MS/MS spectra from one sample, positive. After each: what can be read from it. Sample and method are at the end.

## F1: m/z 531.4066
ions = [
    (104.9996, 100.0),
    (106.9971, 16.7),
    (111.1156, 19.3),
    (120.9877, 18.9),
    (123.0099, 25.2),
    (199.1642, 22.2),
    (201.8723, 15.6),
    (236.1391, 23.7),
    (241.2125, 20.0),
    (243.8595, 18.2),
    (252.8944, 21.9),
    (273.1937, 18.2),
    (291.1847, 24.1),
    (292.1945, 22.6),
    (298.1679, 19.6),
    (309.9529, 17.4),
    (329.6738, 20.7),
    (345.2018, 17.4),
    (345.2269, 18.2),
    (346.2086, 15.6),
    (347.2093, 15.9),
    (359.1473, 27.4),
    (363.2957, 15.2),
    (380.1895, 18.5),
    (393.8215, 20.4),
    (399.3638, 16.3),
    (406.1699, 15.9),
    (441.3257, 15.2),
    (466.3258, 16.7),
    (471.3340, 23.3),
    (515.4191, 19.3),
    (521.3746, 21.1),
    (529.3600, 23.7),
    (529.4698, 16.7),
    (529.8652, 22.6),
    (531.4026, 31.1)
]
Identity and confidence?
Best ion formula, uncertain: C30H59O5S+. Some main peaks are unassigned, so the spectrum may be mixed. Elutes at 9.3 min.

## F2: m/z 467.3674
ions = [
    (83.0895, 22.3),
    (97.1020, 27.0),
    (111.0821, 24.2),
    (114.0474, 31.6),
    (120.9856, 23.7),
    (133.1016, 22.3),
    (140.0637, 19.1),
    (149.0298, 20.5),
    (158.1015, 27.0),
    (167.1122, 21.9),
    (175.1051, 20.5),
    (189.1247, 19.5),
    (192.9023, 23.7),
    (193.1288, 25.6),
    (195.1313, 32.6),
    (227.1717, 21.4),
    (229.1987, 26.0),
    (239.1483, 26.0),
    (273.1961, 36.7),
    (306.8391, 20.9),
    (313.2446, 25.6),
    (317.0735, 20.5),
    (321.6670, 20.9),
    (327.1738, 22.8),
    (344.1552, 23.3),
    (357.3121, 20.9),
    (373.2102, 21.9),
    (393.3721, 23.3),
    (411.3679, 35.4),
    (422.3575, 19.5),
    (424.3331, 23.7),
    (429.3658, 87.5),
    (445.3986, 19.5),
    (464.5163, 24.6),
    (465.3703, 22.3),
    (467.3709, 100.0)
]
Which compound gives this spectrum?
Fragments with one fitting formula: 133.1016 C10H13+, 97.1020 C7H13+. Elutes at 9.0 min.

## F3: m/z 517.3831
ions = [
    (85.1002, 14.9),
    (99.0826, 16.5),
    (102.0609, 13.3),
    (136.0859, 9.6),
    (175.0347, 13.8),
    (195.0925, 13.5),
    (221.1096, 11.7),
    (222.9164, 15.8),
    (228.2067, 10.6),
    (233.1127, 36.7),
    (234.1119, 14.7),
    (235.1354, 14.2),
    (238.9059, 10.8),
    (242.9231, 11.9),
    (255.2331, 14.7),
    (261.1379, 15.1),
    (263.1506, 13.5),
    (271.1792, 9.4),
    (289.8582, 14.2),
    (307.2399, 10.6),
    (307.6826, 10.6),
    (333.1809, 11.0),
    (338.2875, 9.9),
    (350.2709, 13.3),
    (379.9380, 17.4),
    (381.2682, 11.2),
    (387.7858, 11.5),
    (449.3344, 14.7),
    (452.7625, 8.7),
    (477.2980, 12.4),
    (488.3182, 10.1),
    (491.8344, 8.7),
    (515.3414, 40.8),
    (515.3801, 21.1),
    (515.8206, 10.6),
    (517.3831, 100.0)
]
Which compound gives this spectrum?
Fragments with one fitting formula: 136.0859 C7H10N3+, 85.1002 C6H13+. Elutes at 9.0 min.

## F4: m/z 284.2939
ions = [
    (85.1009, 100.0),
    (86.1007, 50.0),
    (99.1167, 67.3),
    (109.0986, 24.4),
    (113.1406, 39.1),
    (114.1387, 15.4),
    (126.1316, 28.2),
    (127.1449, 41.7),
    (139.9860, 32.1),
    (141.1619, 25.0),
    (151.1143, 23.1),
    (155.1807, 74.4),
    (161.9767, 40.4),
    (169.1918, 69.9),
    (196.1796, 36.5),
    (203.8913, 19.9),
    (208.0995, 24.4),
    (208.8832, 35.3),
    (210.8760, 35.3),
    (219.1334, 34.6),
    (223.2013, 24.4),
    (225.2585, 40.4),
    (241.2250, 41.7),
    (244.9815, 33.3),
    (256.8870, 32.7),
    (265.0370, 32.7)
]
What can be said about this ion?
Fragments with one fitting formula: 99.1167 C7H15+, 85.1009 C6H13+. Elutes at 8.2 min.

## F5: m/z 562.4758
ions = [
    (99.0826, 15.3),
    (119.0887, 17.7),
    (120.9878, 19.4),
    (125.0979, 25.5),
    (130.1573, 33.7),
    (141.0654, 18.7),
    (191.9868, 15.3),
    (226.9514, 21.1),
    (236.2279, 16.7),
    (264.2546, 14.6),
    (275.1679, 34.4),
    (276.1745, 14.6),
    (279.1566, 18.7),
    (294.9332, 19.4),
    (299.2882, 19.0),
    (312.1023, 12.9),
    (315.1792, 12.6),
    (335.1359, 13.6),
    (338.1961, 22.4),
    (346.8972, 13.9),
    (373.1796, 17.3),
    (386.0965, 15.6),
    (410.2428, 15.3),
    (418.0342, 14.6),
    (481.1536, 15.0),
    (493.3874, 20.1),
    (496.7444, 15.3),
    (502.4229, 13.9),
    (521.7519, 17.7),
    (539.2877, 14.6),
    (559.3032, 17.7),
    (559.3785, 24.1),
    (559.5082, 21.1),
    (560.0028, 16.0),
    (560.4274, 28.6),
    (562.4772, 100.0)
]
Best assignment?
Best ion formula, uncertain: C33H65NNaO4+. This ion alone may not settle the call. Some main peaks are unassigned, so the spectrum may be mixed. Elutes at 9.4 min.

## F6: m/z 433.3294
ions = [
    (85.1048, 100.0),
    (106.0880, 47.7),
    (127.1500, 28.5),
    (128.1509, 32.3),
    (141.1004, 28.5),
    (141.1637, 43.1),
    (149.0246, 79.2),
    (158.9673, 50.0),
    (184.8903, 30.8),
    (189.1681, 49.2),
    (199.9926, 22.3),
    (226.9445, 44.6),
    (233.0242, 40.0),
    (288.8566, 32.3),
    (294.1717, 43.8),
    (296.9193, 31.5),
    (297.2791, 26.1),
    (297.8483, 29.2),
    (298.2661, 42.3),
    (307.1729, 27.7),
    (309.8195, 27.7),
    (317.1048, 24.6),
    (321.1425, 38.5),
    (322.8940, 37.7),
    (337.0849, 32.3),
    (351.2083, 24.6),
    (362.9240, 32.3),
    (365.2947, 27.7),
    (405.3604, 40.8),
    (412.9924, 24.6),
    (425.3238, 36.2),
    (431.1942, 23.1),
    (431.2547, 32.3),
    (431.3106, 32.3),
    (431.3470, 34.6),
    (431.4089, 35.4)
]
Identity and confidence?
Best ion formula, uncertain: C27H45O4+. Some main peaks are unassigned, so the spectrum may be mixed. Elutes at 9.1 min.

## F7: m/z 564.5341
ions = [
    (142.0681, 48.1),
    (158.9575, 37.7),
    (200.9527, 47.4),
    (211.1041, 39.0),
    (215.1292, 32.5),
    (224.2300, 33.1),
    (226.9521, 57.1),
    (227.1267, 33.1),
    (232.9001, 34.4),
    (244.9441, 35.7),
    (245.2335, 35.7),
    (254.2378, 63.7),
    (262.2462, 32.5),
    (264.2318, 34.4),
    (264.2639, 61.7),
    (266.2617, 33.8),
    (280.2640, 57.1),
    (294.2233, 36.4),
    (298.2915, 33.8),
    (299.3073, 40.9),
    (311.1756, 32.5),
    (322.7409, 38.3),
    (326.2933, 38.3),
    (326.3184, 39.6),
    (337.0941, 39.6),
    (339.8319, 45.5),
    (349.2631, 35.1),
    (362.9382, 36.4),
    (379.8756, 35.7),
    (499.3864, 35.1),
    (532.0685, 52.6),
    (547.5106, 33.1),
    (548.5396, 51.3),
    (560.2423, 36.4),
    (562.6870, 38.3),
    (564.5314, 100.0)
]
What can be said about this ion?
Best ion formula, uncertain: C36H70NO3+. This scan alone may not settle the call. Some main peaks are unassigned, so the spectrum may be mixed. Elutes at 9.6 min.

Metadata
Organism: Homo sapiens
Instrument: maXis
Extract: ethanol-water (1:1)
Clinical group: healthy
Material: skin swab, ring finger
Method: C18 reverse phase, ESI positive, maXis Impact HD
Project: Forensic study, swabs of hands and objects, 80 volunteers.
Keywords: Forensic, Objects, Human habitat, Hands, Skin, Swab
